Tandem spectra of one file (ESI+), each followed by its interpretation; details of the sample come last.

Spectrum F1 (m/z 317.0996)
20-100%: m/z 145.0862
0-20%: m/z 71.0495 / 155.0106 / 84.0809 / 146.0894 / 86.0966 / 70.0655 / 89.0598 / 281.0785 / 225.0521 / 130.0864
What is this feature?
Fragments with one fitting formula: 145.0862 C7H13O3+, 86.0966 C5H12N+, 84.0809 C5H10N+, 71.0495 C4H7O+, 70.0655 C4H8N+. Formula: undetermined. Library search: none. It comes off at 0.6 min.

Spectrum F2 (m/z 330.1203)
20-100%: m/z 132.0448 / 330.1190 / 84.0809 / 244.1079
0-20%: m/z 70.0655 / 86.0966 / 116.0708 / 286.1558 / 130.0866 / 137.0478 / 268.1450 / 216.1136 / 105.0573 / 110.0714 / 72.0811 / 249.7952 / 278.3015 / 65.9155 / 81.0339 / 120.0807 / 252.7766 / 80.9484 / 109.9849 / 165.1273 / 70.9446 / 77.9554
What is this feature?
Fragments with one fitting formula: 130.0866 C6H12NO2+, 120.0807 C8H10N+, 116.0708 C5H10NO2+, 110.0714 C5H8N3+, 86.0966 C5H12N+, 84.0809 C5H10N+, 81.0339 C5H5O+, 72.0811 C4H10N+, 70.0655 C4H8N+. Formula: undetermined. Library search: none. It comes off at 2.2 min.

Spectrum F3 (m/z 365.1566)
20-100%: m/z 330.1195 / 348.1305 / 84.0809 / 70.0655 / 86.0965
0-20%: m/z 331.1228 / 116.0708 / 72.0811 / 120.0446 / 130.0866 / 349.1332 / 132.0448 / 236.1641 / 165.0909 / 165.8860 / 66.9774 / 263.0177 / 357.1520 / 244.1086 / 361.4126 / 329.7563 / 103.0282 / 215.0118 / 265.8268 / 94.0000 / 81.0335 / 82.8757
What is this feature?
Neutral losses: NH3 to 348.1305, H2O + NH3 to 330.1195. Fragments with one fitting formula: 130.0866 C6H12NO2+, 116.0708 C5H10NO2+, 86.0965 C5H12N+, 84.0809 C5H10N+, 81.0335 C5H5O+, 72.0811 C4H10N+, 70.0655 C4H8N+. Formula: undetermined. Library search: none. It comes off at 2.2 min.

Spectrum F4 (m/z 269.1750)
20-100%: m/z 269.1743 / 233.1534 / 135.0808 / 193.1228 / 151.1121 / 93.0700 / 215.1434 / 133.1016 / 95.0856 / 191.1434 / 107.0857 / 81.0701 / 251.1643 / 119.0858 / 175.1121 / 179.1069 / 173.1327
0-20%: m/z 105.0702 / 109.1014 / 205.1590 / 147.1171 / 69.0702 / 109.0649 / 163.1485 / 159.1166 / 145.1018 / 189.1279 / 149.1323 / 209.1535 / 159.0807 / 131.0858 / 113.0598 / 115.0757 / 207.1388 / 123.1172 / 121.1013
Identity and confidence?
Neutral losses: H2O to 251.1643, 2 H2O to 233.1534, 3 H2O to 215.1434, CH2O2 + H2O to 205.1590. Fragments with one fitting formula: 163.1485 C12H19+, 151.1121 C10H15O+, 149.1323 C11H17+, 147.1171 C11H15+, 135.0808 C9H11O+, 133.1016 C10H13+, 123.1172 C9H15+, 121.1013 C9H13+, 119.0858 C9H11+, 115.0757 C6H11O2+, 113.0598 C6H9O2+, 109.1014 C8H13+, 109.0649 C7H9O+, 107.0857 C8H11+, 105.0702 C8H9+, 95.0856 C7H11+, 93.0700 C7H9+, 81.0701 C6H9+, 69.0702 C5H9+. Formula: undetermined. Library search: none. It comes off at 2.3 min.

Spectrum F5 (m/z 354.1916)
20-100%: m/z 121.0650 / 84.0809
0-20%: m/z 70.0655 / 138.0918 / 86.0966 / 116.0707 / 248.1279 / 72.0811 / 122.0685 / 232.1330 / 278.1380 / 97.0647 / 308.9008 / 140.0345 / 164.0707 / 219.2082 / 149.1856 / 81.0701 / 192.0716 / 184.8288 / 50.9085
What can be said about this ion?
C18H28NO6+; most likely C18H27NO6 as [M+H]+. No structure assigned. Class: Phenols. Confidence 0.88. It comes off at 2.3 min.
Peak formulas, by exact mass: 70.0655 = C4H8N+; 72.0811 = C4H10N+; 81.0701 = C6H9+; 84.0809 = C5H10N+; 86.0966 = C5H12N+; 97.0647 = C6H9O+; 116.0707 = C5H10NO2+; 121.0650 = C8H9O+; 138.0918 = C8H12NO+; 140.0345 = C6H6NO3+; 164.0707 = C9H10NO2+ (loss of C9H18O4); 232.1330 = C14H18NO2+ (loss of C4H10O4); 248.1279 = C14H18NO3+ (loss of C4H10O3); 278.1380 = C15H20NO4+ (loss of C3H8O2)

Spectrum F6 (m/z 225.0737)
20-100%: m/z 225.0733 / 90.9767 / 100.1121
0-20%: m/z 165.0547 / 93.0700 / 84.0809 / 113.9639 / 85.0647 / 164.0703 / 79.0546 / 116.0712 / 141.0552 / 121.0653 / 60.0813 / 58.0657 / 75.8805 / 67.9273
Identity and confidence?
Fragments with one fitting formula: 141.0552 C7H9O3+, 116.0712 C5H10NO2+, 93.0700 C7H9+, 85.0647 C5H9O+, 79.0546 C6H7+, 60.0813 C3H10N+, 58.0657 C3H8N+. Formula: undetermined. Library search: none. It comes off at 2.3 min.

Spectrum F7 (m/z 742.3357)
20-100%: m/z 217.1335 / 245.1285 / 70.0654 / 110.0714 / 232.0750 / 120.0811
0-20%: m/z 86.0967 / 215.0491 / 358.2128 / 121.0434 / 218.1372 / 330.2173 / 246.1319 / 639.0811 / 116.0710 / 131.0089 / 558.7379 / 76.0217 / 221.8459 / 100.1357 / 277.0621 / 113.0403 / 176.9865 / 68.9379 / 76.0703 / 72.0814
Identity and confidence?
Fragments with one fitting formula: 120.0811 C8H10N+, 116.0710 C5H10NO2+, 110.0714 C5H8N3+, 86.0967 C5H12N+, 72.0814 C4H10N+, 70.0654 C4H8N+. Formula: undetermined. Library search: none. It comes off at 2.6 min.

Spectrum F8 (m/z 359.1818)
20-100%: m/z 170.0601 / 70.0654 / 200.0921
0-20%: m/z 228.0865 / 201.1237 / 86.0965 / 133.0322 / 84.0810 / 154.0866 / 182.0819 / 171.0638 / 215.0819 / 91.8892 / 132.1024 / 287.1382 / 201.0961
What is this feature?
Fragments with one fitting formula: 154.0866 C8H12NO2+, 86.0965 C5H12N+, 84.0810 C5H10N+, 70.0654 C4H8N+. Ranked ion formulas (unconfirmed): C16H27N2O7+, score 0.14. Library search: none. It comes off at 2.7 min.

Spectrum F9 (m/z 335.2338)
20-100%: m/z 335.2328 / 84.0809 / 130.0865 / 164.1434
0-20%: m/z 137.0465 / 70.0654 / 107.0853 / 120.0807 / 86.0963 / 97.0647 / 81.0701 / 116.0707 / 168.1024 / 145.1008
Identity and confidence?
Fragments with one fitting formula: 168.1024 C9H14NO2+, 164.1434 C11H18N+, 145.1008 C11H13+, 130.0865 C6H12NO2+, 120.0807 C8H10N+, 116.0707 C5H10NO2+, 107.0853 C8H11+, 97.0647 C6H9O+, 86.0963 C5H12N+, 84.0809 C5H10N+, 81.0701 C6H9+, 70.0654 C4H8N+. Ranked ion formulas (unconfirmed): C19H31N2O3+, score 0.41. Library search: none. It comes off at 2.8 min.

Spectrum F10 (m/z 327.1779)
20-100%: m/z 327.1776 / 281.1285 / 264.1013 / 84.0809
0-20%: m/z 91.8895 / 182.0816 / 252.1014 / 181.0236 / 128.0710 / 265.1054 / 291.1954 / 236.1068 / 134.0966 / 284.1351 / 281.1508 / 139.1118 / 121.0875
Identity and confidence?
Fragments with one fitting formula: 139.1118 C9H15O+, 134.0966 C9H12N+, 128.0710 C6H10NO2+, 84.0809 C5H10N+. Formula: undetermined. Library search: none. It comes off at 2.9 min.

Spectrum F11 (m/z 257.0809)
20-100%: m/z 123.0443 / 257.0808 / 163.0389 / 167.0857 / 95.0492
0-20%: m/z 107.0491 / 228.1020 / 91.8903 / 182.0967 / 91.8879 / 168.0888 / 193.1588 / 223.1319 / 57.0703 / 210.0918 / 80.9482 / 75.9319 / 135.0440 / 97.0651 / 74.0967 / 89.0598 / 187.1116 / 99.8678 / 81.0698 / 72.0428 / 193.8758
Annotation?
Tentative composition C15H13O4+. May be an in-source fragment. Confidence 0.75. It comes off at 3.4 min.
Peak formulas, by exact mass: 95.0492 = C6H7O+ (loss of C9H6O3); 107.0491 = C7H7O+ (loss of C8H6O3); 123.0443 = C7H7O2+ (loss of C8H6O2); 135.0440 = C8H7O2+ (loss of C7H6O2); 163.0389 = C9H7O3+ (loss of C6H6O); 167.0857 = C13H11+ (loss of C2H2O4); 257.0808 = C15H13O4+ (precursor)

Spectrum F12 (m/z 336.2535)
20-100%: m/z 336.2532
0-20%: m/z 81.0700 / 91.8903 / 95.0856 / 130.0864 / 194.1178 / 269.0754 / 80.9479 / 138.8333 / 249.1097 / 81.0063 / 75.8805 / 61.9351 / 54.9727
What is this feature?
The ion is C20H34NO3+. It comes off at 3.4 min.

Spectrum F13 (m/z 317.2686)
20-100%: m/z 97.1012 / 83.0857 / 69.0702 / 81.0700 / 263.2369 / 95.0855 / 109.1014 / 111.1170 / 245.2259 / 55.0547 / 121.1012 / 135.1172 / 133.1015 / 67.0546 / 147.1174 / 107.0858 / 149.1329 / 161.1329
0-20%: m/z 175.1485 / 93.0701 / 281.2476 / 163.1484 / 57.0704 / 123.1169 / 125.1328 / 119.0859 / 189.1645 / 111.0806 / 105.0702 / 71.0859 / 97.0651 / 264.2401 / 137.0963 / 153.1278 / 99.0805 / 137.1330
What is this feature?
[M+H]+ of C18H36O4; probably 9,10-Dihydroxystearic acid, CCCCCCCCC(O)C(O)CCCCCCCC(=O)O or a near isomer. Class: Fatty Acyls. Confidence 0.83. It comes off at 4.5 min.
Peak formulas, by exact mass: 55.0547 = C4H7+; 57.0704 = C4H9+; 67.0546 = C5H7+; 69.0702 = C5H9+; 71.0859 = C5H11+; 81.0700 = C6H9+; 83.0857 = C6H11+; 93.0701 = C7H9+; 95.0855 = C7H11+; 97.0651 = C6H9O+; 97.1012 = C7H13+; 99.0805 = C6H11O+; 105.0702 = C8H9+; 107.0858 = C8H11+; 109.1014 = C8H13+; 111.0806 = C7H11O+; 111.1170 = C8H15+; 119.0859 = C9H11+ (loss of C9H26O4); 121.1012 = C9H13+ (loss of C9H24O4); 123.1169 = C9H15+ (loss of C9H22O4); 125.1328 = C9H17+ (loss of C9H20O4); 133.1015 = C10H13+ (loss of C8H24O4); 135.1172 = C10H15+ (loss of C8H22O4); 137.0963 = C9H13O+ (loss of C9H24O3); 137.1330 = C10H17+ (loss of C8H20O4); 147.1174 = C11H15+ (loss of C7H22O4); 149.1329 = C11H17+ (loss of C7H20O4); 153.1278 = C10H17O+ (loss of C8H20O3); 161.1329 = C12H17+ (loss of C6H20O4); 163.1484 = C12H19+ (loss of C6H18O4); 245.2259 = C18H29+ (loss of H8O4); 263.2369 = C18H31O+ (loss of 3 H2O); 281.2476 = C18H33O2+ (loss of 2 H2O)

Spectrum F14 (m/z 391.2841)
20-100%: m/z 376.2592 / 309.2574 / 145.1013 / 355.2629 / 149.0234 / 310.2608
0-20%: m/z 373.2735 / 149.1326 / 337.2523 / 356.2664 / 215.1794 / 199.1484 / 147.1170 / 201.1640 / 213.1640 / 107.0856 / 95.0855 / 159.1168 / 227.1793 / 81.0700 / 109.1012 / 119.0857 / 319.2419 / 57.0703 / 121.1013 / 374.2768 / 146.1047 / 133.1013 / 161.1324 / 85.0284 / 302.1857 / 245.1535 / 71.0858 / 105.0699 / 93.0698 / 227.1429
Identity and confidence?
The ion is C24H39O4+. Class: Steroids and steroid derivatives. Confidence 1.00. It comes off at 4.7 min.
Peak formulas, by exact mass: 57.0703 = C4H9+; 71.0858 = C5H11+; 81.0700 = C6H9+; 85.0284 = C4H5O2+; 95.0855 = C7H11+; 105.0699 = C8H9+; 107.0856 = C8H11+; 109.1012 = C8H13+; 119.0857 = C9H11+; 121.1013 = C9H13+; 133.1013 = C10H13+; 145.1013 = C11H13+; 147.1170 = C11H15+; 149.0234 = C8H5O3+; 149.1326 = C11H17+; 159.1168 = C12H15+; 161.1324 = C12H17+; 199.1484 = C15H19+ (loss of C9H20O4); 201.1640 = C15H21+ (loss of C9H18O4); 213.1640 = C16H21+ (loss of C8H18O4); 215.1794 = C16H23+ (loss of C8H16O4); 227.1793 = C17H23+ (loss of C7H16O4); 245.1535 = C16H21O2+ (loss of C8H18O2); 309.2574 = C23H33+ (loss of CH6O4); 319.2419 = C24H31+ (loss of H8O4); 337.2523 = C24H33O+ (loss of 3 H2O); 355.2629 = C24H35O2+ (loss of 2 H2O); 373.2735 = C24H37O3+ (loss of H2O)

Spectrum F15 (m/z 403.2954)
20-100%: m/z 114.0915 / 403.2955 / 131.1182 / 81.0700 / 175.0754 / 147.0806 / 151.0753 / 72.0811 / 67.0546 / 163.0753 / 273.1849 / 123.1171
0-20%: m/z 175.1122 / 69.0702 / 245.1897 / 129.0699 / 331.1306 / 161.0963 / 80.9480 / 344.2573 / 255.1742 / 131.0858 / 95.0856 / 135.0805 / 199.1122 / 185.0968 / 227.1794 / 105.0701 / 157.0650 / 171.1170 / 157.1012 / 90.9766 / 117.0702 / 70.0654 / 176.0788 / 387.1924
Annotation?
Tentative composition C24H39N2O3+. Confidence 0.52. It comes off at 4.7 min.
Peak formulas, by exact mass: 67.0546 = C5H7+; 69.0702 = C5H9+; 70.0654 = C4H8N+; 72.0811 = C4H10N+; 81.0700 = C6H9+; 95.0856 = C7H11+; 105.0701 = C8H9+; 114.0915 = C6H12NO+; 117.0702 = C9H9+; 123.1171 = C9H15+; 129.0699 = C10H9+; 131.0858 = C10H11+; 131.1182 = C6H15N2O+; 135.0805 = C9H11O+; 147.0806 = C10H11O+; 151.0753 = C9H11O2+; 157.0650 = C11H9O+; 157.1012 = C12H13+; 161.0963 = C11H13O+; 163.0753 = C10H11O2+; 171.1170 = C13H15+; 175.0754 = C11H11O2+; 175.1122 = C12H15O+; 185.0968 = C13H13O+; 199.1122 = C14H15O+; 227.1794 = C17H23+ (loss of C7H16N2O3); 245.1897 = C17H25O+ (loss of C7H14N2O2); 255.1742 = C18H23O+ (loss of C6H16N2O2); 273.1849 = C18H25O2+ (loss of C6H14N2O); 403.2955 = C24H39N2O3+ (precursor)

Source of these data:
Species: Mus musculus
Acquired on: Q Exactive
Material: feces
Title: Mono-Colonized GF Reporter Mice
Accession: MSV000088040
